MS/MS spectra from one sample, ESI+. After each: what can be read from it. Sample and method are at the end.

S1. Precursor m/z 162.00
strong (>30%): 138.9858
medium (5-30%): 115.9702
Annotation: Reads as inorganic or metal-containing ion. Confidence 0.80. RT 1.6 min.

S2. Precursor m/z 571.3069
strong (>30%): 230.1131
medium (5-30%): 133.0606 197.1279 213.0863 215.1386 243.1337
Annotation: Unknown. RT 1.3 min.

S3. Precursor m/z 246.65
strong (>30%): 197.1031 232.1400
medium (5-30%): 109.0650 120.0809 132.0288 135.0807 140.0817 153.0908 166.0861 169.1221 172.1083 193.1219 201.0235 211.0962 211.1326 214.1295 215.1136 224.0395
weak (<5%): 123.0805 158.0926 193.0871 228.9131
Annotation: Unassigned. RT 1.0 min.

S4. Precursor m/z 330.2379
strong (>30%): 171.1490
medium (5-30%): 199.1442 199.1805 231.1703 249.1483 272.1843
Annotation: Not annotated. RT 2.0 min.

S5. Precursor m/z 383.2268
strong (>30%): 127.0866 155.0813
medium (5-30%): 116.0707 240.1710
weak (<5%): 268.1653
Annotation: Small ions: 155.0813 C7H11N2O2+, 127.0866 C6H11N2O+, 116.0707 C5H10NO2+. RT 1.8 min.

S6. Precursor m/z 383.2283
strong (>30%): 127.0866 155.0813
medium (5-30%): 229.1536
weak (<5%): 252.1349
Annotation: Small ions: 155.0813 C7H11N2O2+, 127.0866 C6H11N2O+. RT 1.2 min.

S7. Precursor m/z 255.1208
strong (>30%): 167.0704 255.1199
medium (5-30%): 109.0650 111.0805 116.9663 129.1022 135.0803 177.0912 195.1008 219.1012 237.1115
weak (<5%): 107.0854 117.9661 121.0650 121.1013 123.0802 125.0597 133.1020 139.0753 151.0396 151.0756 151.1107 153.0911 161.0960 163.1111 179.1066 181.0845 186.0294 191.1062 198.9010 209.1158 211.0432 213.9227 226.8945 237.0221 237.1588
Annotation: Small ions: 135.0803 C9H11O+, 129.1022 C6H13N2O+, 125.0597 C7H9O2+, 123.0802 C8H11O+, 111.0805 C7H11O+, 107.0854 C8H11+. RT 1.1 min.

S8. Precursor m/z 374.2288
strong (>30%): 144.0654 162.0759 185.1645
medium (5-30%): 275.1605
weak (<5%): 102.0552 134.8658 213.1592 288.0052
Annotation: Small ions: 144.0654 C6H10NO3+. RT 1.3 min.

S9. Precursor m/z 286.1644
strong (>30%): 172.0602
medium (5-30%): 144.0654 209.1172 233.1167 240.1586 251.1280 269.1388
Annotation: Small ions: 144.0654 C6H10NO3+. RT 1.8 min.

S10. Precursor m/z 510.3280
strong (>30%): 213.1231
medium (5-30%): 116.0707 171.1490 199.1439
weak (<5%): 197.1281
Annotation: Small ions: 116.0707 C5H10NO2+. RT 2.0 min.

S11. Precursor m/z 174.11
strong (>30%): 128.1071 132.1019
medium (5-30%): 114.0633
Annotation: Small ions: 132.1019 C6H14NO2+. RT 1.6 min.

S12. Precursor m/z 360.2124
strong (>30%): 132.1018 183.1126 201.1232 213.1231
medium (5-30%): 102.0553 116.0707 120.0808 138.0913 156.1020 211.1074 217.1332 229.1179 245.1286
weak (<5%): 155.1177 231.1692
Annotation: Small ions: 156.1020 C8H14NO2+, 138.0913 C8H12NO+, 132.1018 C6H14NO2+, 120.0808 C8H10N+, 116.0707 C5H10NO2+, 102.0553 C4H8NO2+. Often a marker: 120.0808 (phenylalanine immonium); isomers are possible. RT 1.1 min.

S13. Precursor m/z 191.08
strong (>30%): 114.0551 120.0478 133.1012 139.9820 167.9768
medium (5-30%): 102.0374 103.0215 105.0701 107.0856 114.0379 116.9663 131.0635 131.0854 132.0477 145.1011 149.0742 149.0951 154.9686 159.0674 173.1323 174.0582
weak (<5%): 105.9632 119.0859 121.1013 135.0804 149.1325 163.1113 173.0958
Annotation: Small ions: 114.0551 C5H8NO2+, 107.0856 C8H11+, 105.0701 C8H9+. RT 1.9 min.

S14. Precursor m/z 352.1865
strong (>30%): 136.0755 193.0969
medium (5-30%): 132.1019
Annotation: Small ions: 136.0755 C8H10NO+, 132.1019 C6H14NO2+. Often a marker: 136.0755 (tyrosine immonium); isomers are possible. RT 1.8 min.

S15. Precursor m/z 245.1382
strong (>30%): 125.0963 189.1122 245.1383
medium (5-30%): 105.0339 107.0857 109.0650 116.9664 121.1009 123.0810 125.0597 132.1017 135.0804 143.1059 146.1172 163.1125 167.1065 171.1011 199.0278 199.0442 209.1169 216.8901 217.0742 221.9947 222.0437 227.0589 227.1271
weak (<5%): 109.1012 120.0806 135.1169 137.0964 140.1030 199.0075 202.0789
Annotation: Small ions: 125.0963 C8H13O+, 125.0597 C7H9O2+, 123.0810 C8H11O+, 109.0650 C7H9O+, 107.0857 C8H11+. RT 1.7 min.

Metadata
The study covers: Homo sapiens, Felis catus
Instrument: qExactive
Method: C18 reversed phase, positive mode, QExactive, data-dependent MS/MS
Extract: 70% methanol swab extract
Study: Fermentation Festival Samples GNPS
